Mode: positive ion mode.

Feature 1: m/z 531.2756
70.0658 76 C4H8N+
72.0815 29 C4H10N+
74.0607 9 C3H8NO+
84.0450 14 C4H6NO+
84.0814 97 C5H10N+
86.0970 56 C5H12N+
102.0554 6 C4H8NO2+
110.0717 20 C5H8N3+
112.0874 7 C5H10N3+
115.0870 7 C5H11N2O+
127.0868 6 C6H11N2O+
129.1024 100 C6H13N2O+
130.0865 6 C6H12NO2+
183.1493 7 C10H19N2O+
C22H39N6O9+; most likely C22H38N6O9 as [M+H]+. No structure assigned. Likely class: Carboxylic acids and derivatives. This scan alone may not settle the call. It comes off at 7.4 min.

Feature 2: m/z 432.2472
70.0658 100 C4H8N+
72.0815 53 C4H10N+
74.0607 12 C3H8NO+
84.0451 16 C4H6NO+
84.0814 86 C5H10N+
86.0970 92 C5H12N+
110.0717 43 C5H8N3+
112.0874 8 C5H10N3+
115.0870 8 C5H11N2O+
120.0811 17 C8H10N+
126.0552 10 C6H8NO2+
129.1025 72 C6H13N2O+
136.0757 10 C8H10NO+
432.2489 31 precursor
Best ion formula, uncertain: C18H34N5O7+. This scan alone may not settle the call. It comes off at 7.5 min.

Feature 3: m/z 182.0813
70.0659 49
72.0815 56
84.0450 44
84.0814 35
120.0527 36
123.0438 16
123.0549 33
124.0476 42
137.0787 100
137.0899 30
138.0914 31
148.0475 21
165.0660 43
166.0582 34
C9H12NO3+; most likely C9H11NO3 as [M+H]+. No structure assigned. Some main peaks are unassigned, so the spectrum may be mixed. It comes off at 7.4 min.

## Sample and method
MS platform: Q Exactive
Study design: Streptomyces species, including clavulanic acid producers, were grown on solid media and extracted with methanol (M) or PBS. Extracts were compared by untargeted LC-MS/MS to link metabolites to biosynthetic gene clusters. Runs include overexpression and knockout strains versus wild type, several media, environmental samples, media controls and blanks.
Run details: medium: SY; extract: methanol; run type: medium control
Study: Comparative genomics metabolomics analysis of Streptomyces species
